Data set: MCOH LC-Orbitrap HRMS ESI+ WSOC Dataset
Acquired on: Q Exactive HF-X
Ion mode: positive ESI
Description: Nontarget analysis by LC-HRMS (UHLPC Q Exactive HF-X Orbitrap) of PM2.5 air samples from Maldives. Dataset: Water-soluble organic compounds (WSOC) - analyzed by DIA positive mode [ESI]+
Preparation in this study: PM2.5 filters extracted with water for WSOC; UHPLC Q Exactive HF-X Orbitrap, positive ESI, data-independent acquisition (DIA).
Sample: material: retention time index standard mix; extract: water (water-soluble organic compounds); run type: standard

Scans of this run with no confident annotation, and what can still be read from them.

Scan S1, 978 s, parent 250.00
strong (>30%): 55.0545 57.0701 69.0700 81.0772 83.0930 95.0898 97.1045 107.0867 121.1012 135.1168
Reads as siloxane background ion. A better scan would help confirm this.

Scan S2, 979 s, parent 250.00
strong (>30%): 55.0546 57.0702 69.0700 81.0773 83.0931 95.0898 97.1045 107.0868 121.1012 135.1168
Reads as siloxane background ion. A better scan would help confirm this.

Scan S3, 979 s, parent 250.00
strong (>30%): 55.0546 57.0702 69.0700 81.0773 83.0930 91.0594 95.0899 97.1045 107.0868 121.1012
Reads as siloxane background ion. A better scan would help confirm this.

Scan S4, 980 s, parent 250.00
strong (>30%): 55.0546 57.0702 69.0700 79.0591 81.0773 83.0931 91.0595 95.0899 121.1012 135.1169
Reads as siloxane background ion. A better scan would help confirm this.

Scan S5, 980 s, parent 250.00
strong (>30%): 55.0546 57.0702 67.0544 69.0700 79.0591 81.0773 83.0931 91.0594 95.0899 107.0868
Reads as siloxane background ion. A better scan would help confirm this.

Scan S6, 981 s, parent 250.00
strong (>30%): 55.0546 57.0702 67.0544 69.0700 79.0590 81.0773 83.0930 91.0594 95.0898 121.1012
Reads as siloxane background ion. A better scan would help confirm this.

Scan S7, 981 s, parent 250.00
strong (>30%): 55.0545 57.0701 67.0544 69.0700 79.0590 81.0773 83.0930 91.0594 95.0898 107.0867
Reads as siloxane background ion. A better scan would help confirm this.

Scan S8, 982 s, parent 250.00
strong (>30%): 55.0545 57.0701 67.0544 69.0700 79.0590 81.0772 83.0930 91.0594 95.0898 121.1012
Reads as siloxane background ion. A better scan would help confirm this.

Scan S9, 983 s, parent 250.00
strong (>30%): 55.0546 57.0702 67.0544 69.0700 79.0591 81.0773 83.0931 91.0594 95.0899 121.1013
Reads as siloxane background ion. A better scan would help confirm this.

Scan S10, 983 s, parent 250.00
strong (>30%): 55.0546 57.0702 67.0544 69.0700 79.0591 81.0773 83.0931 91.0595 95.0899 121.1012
Reads as siloxane background ion. A better scan would help confirm this.

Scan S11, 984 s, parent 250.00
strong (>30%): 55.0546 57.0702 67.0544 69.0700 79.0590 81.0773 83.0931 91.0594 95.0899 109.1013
Reads as siloxane background ion. A better scan would help confirm this.

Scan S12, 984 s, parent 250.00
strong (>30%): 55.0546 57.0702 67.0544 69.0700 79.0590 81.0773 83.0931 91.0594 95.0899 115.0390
Reads as siloxane background ion. A better scan would help confirm this.

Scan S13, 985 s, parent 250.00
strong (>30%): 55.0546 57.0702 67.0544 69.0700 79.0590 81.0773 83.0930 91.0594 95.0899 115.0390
Reads as siloxane background ion. A better scan would help confirm this.

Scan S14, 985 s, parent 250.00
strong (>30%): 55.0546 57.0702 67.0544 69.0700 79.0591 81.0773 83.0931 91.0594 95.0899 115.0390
Reads as siloxane background ion. A better scan would help confirm this.

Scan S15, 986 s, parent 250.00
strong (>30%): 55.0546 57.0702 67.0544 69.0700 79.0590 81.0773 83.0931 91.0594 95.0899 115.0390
Reads as siloxane background ion. A better scan would help confirm this.

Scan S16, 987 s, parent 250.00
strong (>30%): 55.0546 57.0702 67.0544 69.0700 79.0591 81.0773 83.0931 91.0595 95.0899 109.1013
Reads as siloxane background ion. A better scan would help confirm this.

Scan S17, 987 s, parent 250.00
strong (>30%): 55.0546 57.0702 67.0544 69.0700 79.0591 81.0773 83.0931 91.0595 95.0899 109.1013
Reads as siloxane background ion. A better scan would help confirm this.

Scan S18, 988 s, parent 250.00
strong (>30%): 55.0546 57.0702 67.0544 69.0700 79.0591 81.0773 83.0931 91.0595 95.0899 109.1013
Reads as siloxane background ion. A better scan would help confirm this.

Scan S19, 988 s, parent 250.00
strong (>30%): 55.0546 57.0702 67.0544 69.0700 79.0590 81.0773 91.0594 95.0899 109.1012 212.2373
Reads as siloxane background ion. A better scan would help confirm this.

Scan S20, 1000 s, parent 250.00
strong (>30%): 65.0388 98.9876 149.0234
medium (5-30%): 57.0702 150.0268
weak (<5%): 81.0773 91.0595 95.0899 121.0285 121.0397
Reads as metal adduct ion.

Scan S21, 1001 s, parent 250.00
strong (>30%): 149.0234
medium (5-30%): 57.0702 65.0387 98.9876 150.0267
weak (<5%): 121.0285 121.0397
Reads as metal adduct ion.

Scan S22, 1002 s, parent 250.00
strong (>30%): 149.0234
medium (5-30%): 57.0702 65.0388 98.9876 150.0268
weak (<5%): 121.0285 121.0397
Reads as metal adduct ion.

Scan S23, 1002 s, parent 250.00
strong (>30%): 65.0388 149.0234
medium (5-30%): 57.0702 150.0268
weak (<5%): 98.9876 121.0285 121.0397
Reads as metal adduct ion.

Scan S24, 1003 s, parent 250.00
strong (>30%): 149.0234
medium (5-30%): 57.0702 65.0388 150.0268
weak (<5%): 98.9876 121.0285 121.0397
Reads as metal adduct ion.

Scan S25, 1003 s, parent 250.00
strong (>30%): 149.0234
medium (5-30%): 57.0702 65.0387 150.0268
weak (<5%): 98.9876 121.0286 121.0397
Reads as metal adduct ion.

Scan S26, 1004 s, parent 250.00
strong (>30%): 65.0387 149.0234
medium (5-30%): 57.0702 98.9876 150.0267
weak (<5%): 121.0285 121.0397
Reads as metal adduct ion.

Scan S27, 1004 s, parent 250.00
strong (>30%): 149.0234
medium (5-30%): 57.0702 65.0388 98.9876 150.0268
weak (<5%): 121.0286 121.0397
Reads as metal adduct ion.

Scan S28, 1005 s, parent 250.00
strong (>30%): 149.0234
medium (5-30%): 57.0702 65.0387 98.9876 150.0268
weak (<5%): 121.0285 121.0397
Reads as metal adduct ion.

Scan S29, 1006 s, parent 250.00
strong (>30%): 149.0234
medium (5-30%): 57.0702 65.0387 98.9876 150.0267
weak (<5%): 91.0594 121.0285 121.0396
Reads as metal adduct ion.

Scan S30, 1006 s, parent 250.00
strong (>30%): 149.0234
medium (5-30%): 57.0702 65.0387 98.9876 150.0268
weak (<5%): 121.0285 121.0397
Reads as metal adduct ion.

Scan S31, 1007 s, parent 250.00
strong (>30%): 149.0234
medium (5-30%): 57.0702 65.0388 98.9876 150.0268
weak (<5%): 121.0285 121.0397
Reads as metal adduct ion.
